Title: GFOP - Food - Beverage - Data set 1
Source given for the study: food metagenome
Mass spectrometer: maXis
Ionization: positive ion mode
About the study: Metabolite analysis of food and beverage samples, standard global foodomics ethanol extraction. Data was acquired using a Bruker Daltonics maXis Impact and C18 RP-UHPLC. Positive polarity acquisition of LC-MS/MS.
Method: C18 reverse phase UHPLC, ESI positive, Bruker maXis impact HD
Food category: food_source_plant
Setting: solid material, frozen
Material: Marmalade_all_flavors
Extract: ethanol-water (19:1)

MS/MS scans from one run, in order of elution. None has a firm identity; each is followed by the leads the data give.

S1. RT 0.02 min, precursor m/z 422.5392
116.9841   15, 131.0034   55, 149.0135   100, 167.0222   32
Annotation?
Likely inorganic or metal-containing ion. This scan alone may not settle the call.

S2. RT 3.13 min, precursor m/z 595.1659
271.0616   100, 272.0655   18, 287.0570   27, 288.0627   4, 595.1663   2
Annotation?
Likely formula C27H31O15 ([M]+, ion C27H31O15+).
Ranked candidates for C27H31O15 [M]+: Pelargonidin 3-O-sophoroside, OCC1OC(OC2C(Oc3cc4c(O)cc(O)cc4[o+]c3-c3ccc(O)cc3)OC(CO)C(O)C2O)C(O)C(O)C1O, p=9% | Pelargonidin-3,5-di-beta-D-glucoside, OCC1OC(Oc2cc3c(OC4OC(CO)C(O)C(O)C4O)cc(O)cc3[o+]c2-c2ccc(O)cc2)C(O)C(O)C1O, p=7% | OCC1OC(Oc2cc3c(OC4OC(O)C(O)C(O)C4CO)cc(O)cc3[o+]c2-c2ccc(O)cc2)C(O)C(O)C1O, p=6% | none of these, p=78%
Annotated peaks: 271.0616 C15H11O5+ | 287.0570 C15H11O6+ | 595.1663 precursor

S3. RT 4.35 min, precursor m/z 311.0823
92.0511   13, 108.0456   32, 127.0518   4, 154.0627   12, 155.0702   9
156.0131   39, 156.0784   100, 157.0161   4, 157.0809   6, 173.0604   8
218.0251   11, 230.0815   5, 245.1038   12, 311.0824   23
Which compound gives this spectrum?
[M+H]+ of C12H14N4O4S, probably Sulfadimethoxine, COc1cc(NS(=O)(=O)c2ccc(N)cc2)nc(OC)n1.
Ranked candidates for C12H14N4O4S [M+H]+: Sulfadimethoxine, COc1cc(NS(=O)(=O)c2ccc(N)cc2)nc(OC)n1, p=79% | sulphamoprine, COc1cc(OC)nc(NS(=O)(=O)c2ccc(N)cc2)n1, p=9% | Sulfadoxine, COc1ncnc(NS(=O)(=O)c2ccc(N)cc2)c1OC, p=5% | none of these, p=7%
Annotated peaks: 92.0511 C6H6N+ | 108.0456 C6H6NO+ | 154.0627 C6H8N3O2+ | 156.0131 C6H6NO2S+ | 156.0784 C6H10N3O2+ | 218.0251 C6H8N3O4S+ loss of C6H7N | 245.1038 C12H13N4O2+ loss of H2O2S | 311.0824 precursor

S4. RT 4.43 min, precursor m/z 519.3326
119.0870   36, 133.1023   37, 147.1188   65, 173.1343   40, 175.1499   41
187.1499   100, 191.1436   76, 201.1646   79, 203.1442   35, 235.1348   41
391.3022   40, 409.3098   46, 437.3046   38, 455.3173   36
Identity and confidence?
[M+H]+ of C30H46O7; probably CC1(C)CCC2(C(=O)O)CCC3(C)C(=CCC4C5(C)CC(O)C(O)C(C)(C(=O)O)C5CCC43C)C2C1O or a near isomer.
Annotated peaks: 119.0870 C9H11+ | 133.1023 C10H13+ | 147.1188 C11H15+ | 173.1343 C13H17+ | 175.1499 C13H19+ | 187.1499 C14H19+ | 191.1436 C13H19O+ | 201.1646 C15H21+ | 203.1442 C14H19O+ | 235.1348 C14H19O3+ | 391.3022 C28H39O+ | 409.3098 C28H41O2+ | 455.3173 C29H43O4+ loss of CH2O2 + H2O

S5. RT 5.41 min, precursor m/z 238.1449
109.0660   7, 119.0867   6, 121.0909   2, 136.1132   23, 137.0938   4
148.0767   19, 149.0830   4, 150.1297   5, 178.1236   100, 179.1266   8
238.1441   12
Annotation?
Likely formula C13H19NO3 ([M+H]+, ion C13H20NO3+).
Annotated peaks: 109.0660 C7H9O+ | 119.0867 C9H11+ | 136.1132 C9H14N+ | 148.0767 C9H10NO+ loss of C4H10O2 | 150.1297 C10H16N+ loss of C3H4O3 | 178.1236 C11H16NO+ loss of C2H4O2 | 238.1441 precursor

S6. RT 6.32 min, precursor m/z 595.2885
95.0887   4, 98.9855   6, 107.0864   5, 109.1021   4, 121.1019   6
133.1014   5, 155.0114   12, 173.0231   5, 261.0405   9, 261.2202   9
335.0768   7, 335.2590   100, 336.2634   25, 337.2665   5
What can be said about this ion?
Probably LPI 18:3, C27H47O12P, as [M+H]+.
Annotated peaks: 98.9855 H4O4P+ | 107.0864 C8H11+ | 109.1021 C8H13+ | 121.1019 C9H13+ | 133.1014 C10H13+ | 155.0114 C3H8O5P+ | 173.0231 C3H10O6P+ | 335.0768 C9H20O11P+ | 335.2590 C21H35O3+

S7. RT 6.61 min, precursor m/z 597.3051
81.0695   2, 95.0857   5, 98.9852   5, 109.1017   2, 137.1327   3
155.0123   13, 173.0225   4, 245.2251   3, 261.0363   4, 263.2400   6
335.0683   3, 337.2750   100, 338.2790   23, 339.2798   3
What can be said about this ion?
Tentatively the lipid LPI 18:2 (C27H49O12P, [M+H]+).
Annotated peaks: 95.0857 C7H11+ | 98.9852 H4O4P+ | 155.0123 C3H8O5P+ | 263.2400 C18H31O+ | 337.2750 C21H37O3+

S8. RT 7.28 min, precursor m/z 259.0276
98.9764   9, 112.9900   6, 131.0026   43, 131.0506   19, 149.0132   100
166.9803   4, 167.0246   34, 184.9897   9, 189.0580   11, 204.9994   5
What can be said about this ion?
Likely metal adduct ion.

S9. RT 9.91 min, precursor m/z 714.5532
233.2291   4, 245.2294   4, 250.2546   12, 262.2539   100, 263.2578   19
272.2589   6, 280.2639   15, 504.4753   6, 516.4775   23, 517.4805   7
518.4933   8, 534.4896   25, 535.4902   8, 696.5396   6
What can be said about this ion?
Tentatively the lipid HexCer 34:2;O3 (C40H75NO9, [M+H]+).
Annotated peaks: 233.2291 C17H29+ | 245.2294 C18H29+ | 250.2546 C17H32N+ | 262.2539 C18H32N+ | 272.2589 C16H34NO2+ | 280.2639 C18H34NO+ | 518.4933 C34H64NO2+ | 534.4896 C34H64NO3+

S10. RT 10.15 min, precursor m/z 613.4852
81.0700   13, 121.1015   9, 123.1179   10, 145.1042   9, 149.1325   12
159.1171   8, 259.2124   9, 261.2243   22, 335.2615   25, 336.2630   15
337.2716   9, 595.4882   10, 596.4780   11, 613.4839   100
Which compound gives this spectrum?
Likely formula C39H64O5 ([M+H]+, ion C39H65O5+). Class: Glycerolipids.
Annotated peaks: 81.0700 C6H9+ | 121.1015 C9H13+ | 123.1179 C9H15+ | 149.1325 C11H17+ | 159.1171 C12H15+ | 261.2243 C18H29O+ | 335.2615 C21H35O3+ | 613.4839 precursor

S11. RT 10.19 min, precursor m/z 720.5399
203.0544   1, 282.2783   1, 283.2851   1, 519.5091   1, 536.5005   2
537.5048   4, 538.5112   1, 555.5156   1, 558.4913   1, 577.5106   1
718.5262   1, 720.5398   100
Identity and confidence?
Probably HexCer 34:2;O2, C40H75NO8, as [M+Na]+. This scan alone may not settle the call.
Annotated peaks: 203.0544 C6H12NaO6+ | 720.5398 precursor

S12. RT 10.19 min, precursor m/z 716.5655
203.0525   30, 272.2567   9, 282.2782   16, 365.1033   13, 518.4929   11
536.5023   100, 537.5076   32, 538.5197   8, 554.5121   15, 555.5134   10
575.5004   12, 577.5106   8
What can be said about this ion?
Probably HexCer 34:1;O3, C40H77NO9, as [M+H]+.
Annotated peaks: 518.4929 C34H64NO2+ | 536.5023 C38H64O+• | 538.5197 C34H68NO3+ | 554.5121 C38H66O2+• | 555.5134 C38H67O2+

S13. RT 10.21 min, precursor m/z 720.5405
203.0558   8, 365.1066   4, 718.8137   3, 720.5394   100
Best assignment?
Probably HexCer 34:2;O2, C40H75NO8, as [M+Na]+.
Annotated peaks: 203.0558 C8H11O6+ | 720.5394 precursor

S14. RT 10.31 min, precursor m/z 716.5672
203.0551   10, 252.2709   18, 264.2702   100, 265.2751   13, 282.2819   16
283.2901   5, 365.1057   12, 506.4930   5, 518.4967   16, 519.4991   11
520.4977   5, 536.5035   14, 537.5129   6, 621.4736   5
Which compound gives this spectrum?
Probably HexCer 34:1;O3, C40H77NO9, as [M+H]+.
Annotated peaks: 203.0551 C8H11O6+ | 252.2709 C17H34N+ | 264.2702 C18H34N+ | 282.2819 C18H36NO+ | 506.4930 C33H64NO2+ | 518.4967 C34H64NO2+ | 519.4991 C38H63+ | 536.5035 C34H66NO3+ | 621.4736 C37H65O7+ loss of C3H13NO2

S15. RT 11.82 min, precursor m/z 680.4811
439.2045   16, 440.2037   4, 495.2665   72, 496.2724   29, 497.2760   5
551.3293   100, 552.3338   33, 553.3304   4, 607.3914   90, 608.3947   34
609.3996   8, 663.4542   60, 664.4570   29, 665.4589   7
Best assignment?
Ion formula probably C42H67NO4P+.
Annotated peaks: 439.2045 C26H32O4P+ | 495.2665 C30H40O4P+ | 551.3293 C34H48O4P+ | 607.3914 C38H56O4P+ loss of C4H11N | 663.4542 C42H64O4P+ loss of NH3
